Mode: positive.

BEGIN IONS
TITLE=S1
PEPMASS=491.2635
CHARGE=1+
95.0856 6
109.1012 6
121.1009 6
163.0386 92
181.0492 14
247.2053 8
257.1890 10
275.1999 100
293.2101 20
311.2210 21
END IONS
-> Ranked ion formulas (unconfirmed): C27H39O8+ (93% of fragment height). Under C27H39O8+: peaks explained: 311.2210 C18H31O4+, 293.2101 C18H29O3+, 275.1999 C18H27O2+, 257.1890 C18H25O+, 247.2053 C17H27O+, 181.0492 C9H9O4+, 163.0386 C9H7O3+, 121.1009 C9H13+, 109.1012 C8H13+, 95.0856 C7H11+. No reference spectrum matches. Retention time: 783 s.

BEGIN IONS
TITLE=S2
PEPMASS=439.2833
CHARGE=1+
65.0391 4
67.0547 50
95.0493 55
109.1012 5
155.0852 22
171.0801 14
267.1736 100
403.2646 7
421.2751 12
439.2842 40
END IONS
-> C28H39O4+; most likely C28H38O4 as [M+H]+. No structure assigned. Likely class: Steroids and steroid derivatives. Retention time: 797 s.
Peak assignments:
  65.0391 = C5H5+
  67.0547 = C5H7+
  95.0493 = C6H7O+
  109.1012 = C8H13+
  155.0852 = C12H11+
  171.0801 = C12H11O+
  267.1736 = C19H23O+
  439.2842 = C28H39O4+ (precursor)

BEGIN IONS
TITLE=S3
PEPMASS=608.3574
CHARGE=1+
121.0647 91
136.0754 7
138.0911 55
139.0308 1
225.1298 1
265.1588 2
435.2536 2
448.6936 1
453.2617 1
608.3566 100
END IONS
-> Ranked ion formulas (unconfirmed): C36H50NO7+ (87% of fragment height). Top candidate: [M+H]+ of C36H49NO7. Under C36H50NO7+: fragments: 138.0911 C8H12NO+, 136.0754 C8H10NO+, 121.0647 C8H9O+. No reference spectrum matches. Retention time: 802 s.

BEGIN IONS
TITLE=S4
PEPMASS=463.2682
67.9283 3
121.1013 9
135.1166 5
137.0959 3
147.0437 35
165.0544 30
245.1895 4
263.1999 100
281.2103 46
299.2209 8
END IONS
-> Ranked ion formulas (unconfirmed): C26H39O7+ (87% of fragment height). Top candidate: [M+H]+ of C26H38O7. Under C26H39O7+: assigned ions: 299.2209 C17H31O4+, 281.2103 C17H29O3+, 263.1999 C17H27O2+, 165.0544 C9H9O3+, 147.0437 C9H7O2+, 135.1166 C10H15+, 121.1013 C9H13+. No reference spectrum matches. Retention time: 808 s.

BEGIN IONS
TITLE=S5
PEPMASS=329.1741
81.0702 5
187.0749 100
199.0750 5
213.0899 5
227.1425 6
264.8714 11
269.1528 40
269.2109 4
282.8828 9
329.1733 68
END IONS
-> [M+H]+ of C20H24O4; a weak lead is COC(=O)C1(C)CCCC2(C)c3ccc(C(C)=O)cc3C(=O)CC12 or something close to it. Retention time: 811 s.
Peak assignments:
  81.0702 = C6H9+
  187.0749 = C12H11O2+
  199.0750 = C13H11O2+
  213.0899 = C14H13O2+
  227.1425 = C16H19O+
  269.1528 = C18H21O2+ loss of C2H4O2
  329.1733 = C20H25O4+ (precursor)
Possible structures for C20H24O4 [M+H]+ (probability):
  COC(=O)C1(C)CCCC2(C)c3ccc(C(C)=O)cc3C(=O)CC12, p=0.41
  COc1ccc2c(c1)C1(C)CCCC(C)(COC(C)=O)C1=CC2=O, p=0.04
  not listed, p=0.55

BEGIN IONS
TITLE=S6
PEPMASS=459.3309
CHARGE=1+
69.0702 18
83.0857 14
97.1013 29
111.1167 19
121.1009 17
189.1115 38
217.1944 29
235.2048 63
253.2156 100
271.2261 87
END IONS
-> Ranked ion formulas (unconfirmed): C25H47O7+ (90% of fragment height). Top candidate: [M+H]+ of C25H46O7. Under C25H47O7+: fragments: 271.2261 C16H31O3+, 253.2156 C16H29O2+, 235.2048 C16H27O+, 217.1944 C16H25+, 189.1115 C9H17O4+, 121.1009 C9H13+, 111.1167 C8H15+, 97.1013 C7H13+, 83.0857 C6H11+, 69.0702 C5H9+. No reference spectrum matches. Retention time: 824 s.

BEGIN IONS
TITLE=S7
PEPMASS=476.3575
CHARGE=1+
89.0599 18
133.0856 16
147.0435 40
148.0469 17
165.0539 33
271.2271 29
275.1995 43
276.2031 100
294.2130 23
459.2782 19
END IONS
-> Small ions: 133.0856 C6H13O3+, 89.0599 C4H9O2+. Commonly read as 133.0856 (polyethylene glycol unit), 89.0599 (polyethylene glycol unit), though other structures fit. Formula: undetermined. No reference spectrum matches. Retention time: 824 s.

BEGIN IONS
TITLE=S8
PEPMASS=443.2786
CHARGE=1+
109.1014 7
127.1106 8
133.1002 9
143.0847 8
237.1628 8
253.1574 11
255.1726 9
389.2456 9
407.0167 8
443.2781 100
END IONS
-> Ion formula probably C27H39O5+. Retention time: 826 s.
Peak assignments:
  109.1014 = C8H13+
  127.1106 = C8H15O+
  133.1002 = C10H13+
  143.0847 = C11H11+
  237.1628 = C18H21+
  253.1574 = C18H21O+
  443.2781 = C27H39O5+ (precursor)

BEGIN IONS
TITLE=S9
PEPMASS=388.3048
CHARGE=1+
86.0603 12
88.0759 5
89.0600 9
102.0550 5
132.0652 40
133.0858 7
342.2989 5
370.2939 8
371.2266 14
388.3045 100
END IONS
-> C21H42NO5+; most likely C21H41NO5 as [M+H]+. No structure assigned. Retention time: 829 s.
Peak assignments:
  86.0603 = C4H8NO+
  88.0759 = C4H10NO+
  102.0550 = C4H8NO2+
  132.0652 = C5H10NO3+
  342.2989 = C20H40NO3+ loss of CH2O2
  370.2939 = C21H40NO4+ loss of H2O
  388.3045 = C21H42NO5+ (precursor)

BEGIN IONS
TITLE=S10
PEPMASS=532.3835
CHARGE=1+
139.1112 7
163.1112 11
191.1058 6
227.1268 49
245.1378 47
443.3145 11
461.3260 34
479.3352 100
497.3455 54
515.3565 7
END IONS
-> C28H54NO8+; most likely C28H50O8 as [M+NH4]+. No structure assigned. Retention time: 835 s.
Peak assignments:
  139.1112 = C9H15O+
  163.1112 = C11H15O+
  191.1058 = C12H15O2+
  227.1268 = C12H19O4+
  245.1378 = C12H21O5+
  443.3145 = C28H43O4+ loss of H11NO4
  461.3260 = C28H45O5+ loss of H9NO3
  479.3352 = C28H47O6+ loss of 2 H2O + NH3
  497.3455 = C28H49O7+ loss of H2O + NH3
  515.3565 = C28H51O8+ loss of NH3

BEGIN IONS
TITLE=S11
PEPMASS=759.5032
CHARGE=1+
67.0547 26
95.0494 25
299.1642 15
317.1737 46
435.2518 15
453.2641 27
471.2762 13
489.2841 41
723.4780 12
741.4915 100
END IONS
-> Ion formula probably C44H71O10+. Retention time: 839 s.
Peak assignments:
  67.0547 = C5H7+
  95.0494 = C6H7O+
  299.1642 = C19H23O3+
  317.1737 = C19H25O4+
  453.2641 = C28H37O5+
  489.2841 = C28H41O7+
  741.4915 = C44H69O9+ loss of H2O

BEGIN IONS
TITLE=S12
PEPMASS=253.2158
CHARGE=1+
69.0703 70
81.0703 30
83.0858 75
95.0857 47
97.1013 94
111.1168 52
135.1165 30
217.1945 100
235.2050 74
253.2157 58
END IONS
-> Tentatively the lipid FA 16:1;O (C16H30O3, [M+H-H2O]+). Retention time: 854 s.
Peak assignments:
  69.0703 = C5H9+
  81.0703 = C6H9+
  83.0858 = C6H11+
  95.0857 = C7H11+
  97.1013 = C7H13+
  111.1168 = C8H15+
  135.1165 = C10H15+
  217.1945 = C16H25+ loss of 2 H2O
  235.2050 = C16H27O+ loss of H2O
  253.2157 = C16H29O2+ (precursor)

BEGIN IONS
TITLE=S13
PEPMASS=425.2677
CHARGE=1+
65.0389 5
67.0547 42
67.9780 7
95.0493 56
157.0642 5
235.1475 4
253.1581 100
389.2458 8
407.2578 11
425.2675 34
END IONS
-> [M+H]+ of C27H36O4; a weak lead is withalongolide F, CC1=C(CO)C(=O)OC(C(C)C2CCC3C4CC=C5C=CC(=O)C5(C)C4CCC23C)C1 or something close to it. Likely class: Steroids and steroid derivatives. Retention time: 865 s.
Peak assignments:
  65.0389 = C5H5+
  67.0547 = C5H7+
  95.0493 = C6H7O+
  157.0642 = C11H9O+
  253.1581 = C18H21O+
  407.2578 = C27H35O3+ loss of H2O
  425.2675 = C27H37O4+ (precursor)
Possible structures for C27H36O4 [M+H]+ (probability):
  withalongolide F, CC1=C(CO)C(=O)OC(C(C)C2CCC3C4CC=C5C=CC(=O)C5(C)C4CCC23C)C1, p=0.27
  not listed, p=0.73

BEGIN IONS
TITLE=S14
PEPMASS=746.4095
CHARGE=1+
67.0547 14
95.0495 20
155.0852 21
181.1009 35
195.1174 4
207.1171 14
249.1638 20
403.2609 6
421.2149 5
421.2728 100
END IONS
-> Small ions: 155.0852 C12H11+, 95.0495 C6H7O+. Formula: undetermined. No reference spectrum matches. Retention time: 892 s.

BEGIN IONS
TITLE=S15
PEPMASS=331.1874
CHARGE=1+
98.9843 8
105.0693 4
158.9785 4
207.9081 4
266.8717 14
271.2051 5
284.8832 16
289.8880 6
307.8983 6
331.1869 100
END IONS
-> The ion is C18H28NaO4+. Another ion of the same compound would help confirm this. Retention time: 902 s.

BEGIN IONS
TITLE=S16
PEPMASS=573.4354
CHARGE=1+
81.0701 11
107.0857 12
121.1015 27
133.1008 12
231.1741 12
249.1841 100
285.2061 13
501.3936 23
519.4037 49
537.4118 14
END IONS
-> Precursor loses 3 H2O to 519.4037. Ranked ion formulas (unconfirmed): C32H61O8+ (87% of fragment height). Top candidate: [M+H]+ of C32H60O8. Under C32H61O8+: assigned ions: 519.4037 C32H55O5+, 501.3936 C32H53O4+, 285.2061 C16H29O4+, 249.1841 C16H25O2+, 231.1741 C16H23O+, 133.1008 C10H13+, 121.1015 C9H13+, 107.0857 C8H11+, 81.0701 C6H9+. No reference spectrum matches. Retention time: 903 s.

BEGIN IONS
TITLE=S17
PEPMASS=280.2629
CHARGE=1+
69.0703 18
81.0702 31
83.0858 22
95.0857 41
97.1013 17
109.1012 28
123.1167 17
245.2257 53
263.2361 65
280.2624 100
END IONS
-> Tentatively the lipid FA 18:2 amide (C18H33NO, [M+H]+). Retention time: 906 s.
Peak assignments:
  69.0703 = C5H9+
  81.0702 = C6H9+
  83.0858 = C6H11+
  95.0857 = C7H11+
  97.1013 = C7H13+
  109.1012 = C8H13+
  123.1167 = C9H15+
  245.2257 = C18H29+ loss of H2O + NH3
  263.2361 = C18H31O+ loss of NH3
  280.2624 = C18H34NO+ (precursor)

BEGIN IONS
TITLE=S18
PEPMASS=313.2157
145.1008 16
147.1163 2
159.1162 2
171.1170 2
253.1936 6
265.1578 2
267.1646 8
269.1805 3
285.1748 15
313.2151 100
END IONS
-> Ion formula probably C21H29O2+. Retention time: 910 s.

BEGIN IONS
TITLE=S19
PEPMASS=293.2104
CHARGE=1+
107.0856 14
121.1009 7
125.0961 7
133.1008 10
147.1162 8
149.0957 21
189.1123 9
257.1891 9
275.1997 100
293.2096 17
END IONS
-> Tentatively the lipid FA 18:4;O (C18H28O3, [M+H]+). Retention time: 926 s.
Peak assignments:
  107.0856 = C8H11+
  121.1009 = C9H13+
  125.0961 = C8H13O+
  133.1008 = C10H13+
  147.1162 = C11H15+
  149.0957 = C10H13O+
  257.1891 = C18H25O+ loss of 2 H2O
  275.1997 = C18H27O2+ loss of H2O
  293.2096 = C18H29O3+ (precursor)

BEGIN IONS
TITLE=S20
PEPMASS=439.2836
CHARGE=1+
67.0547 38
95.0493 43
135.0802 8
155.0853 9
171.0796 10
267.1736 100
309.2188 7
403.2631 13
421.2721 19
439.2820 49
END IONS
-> C28H39O4+; most likely C28H38O4 as [M+H]+. No structure assigned. Likely class: Steroids and steroid derivatives. Retention time: 940 s.
Peak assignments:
  67.0547 = C5H7+
  95.0493 = C6H7O+
  135.0802 = C9H11O+
  155.0853 = C12H11+
  171.0796 = C12H11O+
  267.1736 = C19H23O+
  403.2631 = C28H35O2+ loss of 2 H2O
  421.2721 = C28H37O3+ loss of H2O
  439.2820 = C28H39O4+ (precursor)

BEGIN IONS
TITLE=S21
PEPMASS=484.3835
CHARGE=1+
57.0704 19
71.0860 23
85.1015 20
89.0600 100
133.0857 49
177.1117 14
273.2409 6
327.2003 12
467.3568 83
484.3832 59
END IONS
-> [M+NH4]+ of C24H50O8; a weak lead is CCCCCCCCCCOCCOCCOCCOCCOCCOCCOCCO or something close to it. Likely class: Organooxygen compounds. Retention time: 945 s.
Peak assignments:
  57.0704 = C4H9+
  71.0860 = C5H11+
  85.1015 = C6H13+
  89.0600 = C4H9O2+
  133.0857 = C6H13O3+
  177.1117 = C8H17O4+
  327.2003 = C14H31O8+
  467.3568 = C24H51O8+ loss of NH3
  484.3832 = C24H54NO8+ (precursor)
Possible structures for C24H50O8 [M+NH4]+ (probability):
  CCCCCCCCCCOCCOCCOCCOCCOCCOCCOCCO, p=0.66
  not listed, p=0.34

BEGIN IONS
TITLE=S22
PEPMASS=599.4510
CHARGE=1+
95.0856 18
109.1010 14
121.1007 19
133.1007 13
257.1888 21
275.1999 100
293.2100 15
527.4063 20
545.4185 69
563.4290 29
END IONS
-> Small ions: 133.1007 C10H13+, 121.1007 C9H13+, 109.1010 C8H13+, 95.0856 C7H11+. Formula: undetermined. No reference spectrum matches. Retention time: 954 s.

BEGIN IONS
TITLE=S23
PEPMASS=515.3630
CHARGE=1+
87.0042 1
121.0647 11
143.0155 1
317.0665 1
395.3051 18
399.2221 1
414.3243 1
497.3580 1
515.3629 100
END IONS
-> Small ions: 121.0647 C8H9O+. Ranked ion formulas (unconfirmed): C34H47N2O2+ (67% of fragment height). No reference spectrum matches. Retention time: 970 s.

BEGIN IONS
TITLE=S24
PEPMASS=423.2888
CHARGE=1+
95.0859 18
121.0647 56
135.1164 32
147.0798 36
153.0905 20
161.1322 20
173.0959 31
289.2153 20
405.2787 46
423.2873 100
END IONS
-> [M+H]+ of C28H38O3; a weak lead is minabeolide 1, CC1=C(C)C(=O)OC(C(C)C2CCC3C4CCC5=CC(=O)C=CC5(C)C4CCC23C)C1 or something close to it. Retention time: 977 s.
Peak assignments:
  95.0859 = C7H11+
  121.0647 = C8H9O+
  135.1164 = C10H15+
  147.0798 = C10H11O+
  153.0905 = C9H13O2+
  161.1322 = C12H17+
  173.0959 = C12H13O+
  289.2153 = C19H29O2+
  405.2787 = C28H37O2+ loss of H2O
  423.2873 = C28H39O3+ (precursor)
Possible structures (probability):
  minabeolide 1, CC1=C(C)C(=O)OC(C(C)C2CCC3C4CCC5=CC(=O)C=CC5(C)C4CCC23C)C1 as [M+H]+, p=0.31
  Paraminabeolide D, CC1C(=O)OC(C(O)C(C)C2CCC3C4CCC5=CC(=O)C=CC5(C)C4CCC23C)C1C as [M+H-H2O]+, p=0.08
  not listed, p=0.61

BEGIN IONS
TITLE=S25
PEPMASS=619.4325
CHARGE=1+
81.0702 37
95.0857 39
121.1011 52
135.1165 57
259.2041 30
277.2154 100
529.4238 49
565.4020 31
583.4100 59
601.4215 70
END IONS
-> Precursor loses H2O to 601.4215, 3 H2O to 565.4020. Small ions: 135.1165 C10H15+, 121.1011 C9H13+, 95.0857 C7H11+, 81.0702 C6H9+. Ranked ion formulas (unconfirmed): C38H60NaO5+ (91% of fragment height); C35H64KO6+ (87% of fragment height). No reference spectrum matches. Retention time: 988 s.

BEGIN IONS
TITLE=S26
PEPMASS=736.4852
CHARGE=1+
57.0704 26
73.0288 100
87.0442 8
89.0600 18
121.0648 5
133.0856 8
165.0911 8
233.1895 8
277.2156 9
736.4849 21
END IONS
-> C37H70NO13+; most likely C37H66O13 as [M+NH4]+. No structure assigned. Likely class: Benzene and substituted derivatives. Retention time: 995 s.
Peak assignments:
  57.0704 = C4H9+
  73.0288 = C3H5O2+
  87.0442 = C4H7O2+
  89.0600 = C4H9O2+
  121.0648 = C8H9O+
  133.0856 = C6H13O3+
  165.0911 = C10H13O2+
  233.1895 = C16H25O+
  277.2156 = C18H29O2+
  736.4849 = C37H70NO13+ (precursor)
Possible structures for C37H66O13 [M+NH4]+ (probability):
  CC(C)(C)CC(C)(C)c1ccc(OCCOCCOCCOCCOCCOCCOCCOCCOCCOCCOCCOC=O)cc1 (in silico), p=0.13
  CCCCCCCCc1ccc(OCCOCCOCCOCCOCCOCCOCCOCCOCCOCCOCC(=O)OC)cc1, p=0.03
  not listed, p=0.84

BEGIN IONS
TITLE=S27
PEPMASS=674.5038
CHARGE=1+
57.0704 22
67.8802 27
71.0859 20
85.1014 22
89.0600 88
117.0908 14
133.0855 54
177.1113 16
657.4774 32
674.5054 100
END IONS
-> [M+NH4]+ of C33H68O12; a weak lead is CCCCCCCCCCCOCCOCCOCCOCCOCCOCCOCCOCCOCCOCCOCCO or something close to it. Likely class: Organooxygen compounds. Retention time: 997 s.
Peak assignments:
  57.0704 = C4H9+
  71.0859 = C5H11+
  85.1014 = C6H13+
  89.0600 = C4H9O2+
  117.0908 = C6H13O2+
  133.0855 = C6H13O3+
  177.1113 = C8H17O4+
  657.4774 = C33H69O12+ loss of NH3
  674.5054 = C33H72NO12+ (precursor)
Possible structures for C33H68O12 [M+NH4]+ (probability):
  CCCCCCCCCCCOCCOCCOCCOCCOCCOCCOCCOCCOCCOCCOCCO, p=0.63
  not listed, p=0.37

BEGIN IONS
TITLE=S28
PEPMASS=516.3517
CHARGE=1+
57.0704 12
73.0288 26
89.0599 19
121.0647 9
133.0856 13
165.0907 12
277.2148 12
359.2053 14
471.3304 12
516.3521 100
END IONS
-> C27H50NO8+; most likely C27H46O8 as [M+NH4]+. No structure assigned. Retention time: 1019 s.
Peak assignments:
  57.0704 = C4H9+
  73.0288 = C3H5O2+
  121.0647 = C8H9O+
  165.0907 = C10H13O2+
  359.2053 = C18H31O7+
  471.3304 = C26H47O7+ loss of CH3NO
  516.3521 = C27H50NO8+ (precursor)
Possible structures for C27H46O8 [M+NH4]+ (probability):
  CC(C)(C)CC(C)(C)c1ccc(OCCOCCOCCOCCOCCOCCOC=O)cc1 (in silico), p=0.16
  not listed, p=0.84

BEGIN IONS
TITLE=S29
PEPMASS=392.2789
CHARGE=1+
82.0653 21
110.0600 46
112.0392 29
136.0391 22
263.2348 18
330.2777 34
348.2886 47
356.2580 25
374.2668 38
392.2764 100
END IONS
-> Precursor loses 2 H2O to 356.2580, CO2 to 348.2886. Small ions: 112.0392 C5H6NO2+, 110.0600 C6H8NO+, 82.0653 C5H8N+. Formula: undetermined. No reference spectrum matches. Retention time: 1059 s.

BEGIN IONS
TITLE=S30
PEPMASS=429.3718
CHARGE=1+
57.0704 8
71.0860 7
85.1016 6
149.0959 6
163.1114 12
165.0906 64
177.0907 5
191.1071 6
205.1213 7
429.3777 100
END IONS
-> Ranked ion formulas (unconfirmed): C29H49O2+ (58% of fragment height). Under C29H49O2+: fragment formulas: 205.1213 C13H17O2+, 191.1071 C12H15O2+, 177.0907 C11H13O2+, 165.0906 C10H13O2+, 163.1114 C11H15O+, 149.0959 C10H13O+, 85.1016 C6H13+, 71.0860 C5H11+, 57.0704 C4H9+. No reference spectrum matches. Retention time: 1075 s.

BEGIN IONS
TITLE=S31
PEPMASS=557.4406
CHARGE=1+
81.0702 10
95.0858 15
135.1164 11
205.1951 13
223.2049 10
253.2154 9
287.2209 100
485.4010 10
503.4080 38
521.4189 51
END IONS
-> C32H61O7+; most likely C32H60O7 as [M+H]+. No structure assigned. Retention time: 1101 s.
Peak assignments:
  81.0702 = C6H9+
  95.0858 = C7H11+
  135.1164 = C10H15+
  205.1951 = C15H25+
  223.2049 = C15H27O+
  253.2154 = C16H29O2+
  287.2209 = C16H31O4+
  503.4080 = C32H55O4+ loss of 3 H2O
  521.4189 = C32H57O5+ loss of 2 H2O

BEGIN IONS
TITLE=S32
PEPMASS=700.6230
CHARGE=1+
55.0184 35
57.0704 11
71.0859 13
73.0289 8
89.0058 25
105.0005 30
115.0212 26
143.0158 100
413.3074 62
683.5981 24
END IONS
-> Ion formula probably C42H86NO4S+. Retention time: 1124 s.
Peak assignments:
  55.0184 = C3H3O+
  57.0704 = C4H9+
  71.0859 = C5H11+
  73.0289 = C3H5O2+
  89.0058 = C3H5OS+
  105.0005 = C3H5O2S+
  115.0212 = C5H7OS+
  143.0158 = C6H7O2S+
  683.5981 = C42H83O4S+ loss of NH3
Possible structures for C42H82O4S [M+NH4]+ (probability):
  octadecyl 3-(3-octadecoxy-3-oxopropyl)sulfanylpropanoate, CCCCCCCCCCCCCCCCCCOC(=O)CCSCCC(=O)OCCCCCCCCCCCCCCCCCC, p=0.30
  CC(C)CCCCCCCCCCCCCCCOC(=O)CCSCCC(=O)OCCCCCCCCCCCCCCCC(C)C, p=0.12
  CCCCCCCCC(CCCCCCCC)COC(=O)CCSCCC(=O)OCC(CCCCCCCC)CCCCCCCC, p=0.06
  not listed, p=0.52

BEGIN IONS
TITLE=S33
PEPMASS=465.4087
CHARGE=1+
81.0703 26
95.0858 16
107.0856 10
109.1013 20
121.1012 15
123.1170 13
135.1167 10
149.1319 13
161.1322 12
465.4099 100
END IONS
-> Small ions: 161.1322 C12H17+, 149.1319 C11H17+, 135.1167 C10H15+, 123.1170 C9H15+, 121.1012 C9H13+, 109.1013 C8H13+, 107.0856 C8H11+, 95.0858 C7H11+. Formula: undetermined. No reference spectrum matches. Retention time: 1124 s.

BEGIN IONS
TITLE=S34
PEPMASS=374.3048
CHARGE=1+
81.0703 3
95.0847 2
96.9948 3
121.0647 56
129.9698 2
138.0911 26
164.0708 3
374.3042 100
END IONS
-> C24H40NO2+; most likely C24H39NO2 as [M+H]+. No structure assigned. Likely class: Phenols. Retention time: 1126 s.
Peak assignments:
  81.0703 = C6H9+
  121.0647 = C8H9O+
  138.0911 = C8H12NO+
  164.0708 = C9H10NO2+
  374.3042 = C24H40NO2+ (precursor)

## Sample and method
Organism: Solanum caavurana
Mass spectrometer: Q Exactive Plus
Study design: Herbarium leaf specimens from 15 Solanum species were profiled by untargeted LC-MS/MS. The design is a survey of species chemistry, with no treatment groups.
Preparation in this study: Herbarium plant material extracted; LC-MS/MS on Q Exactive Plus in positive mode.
Sample: material: herbarium plant specimen; method: positive mode, Q Exactive Plus
Study: RFA Herbarium Solanum samples 2018
MassIVE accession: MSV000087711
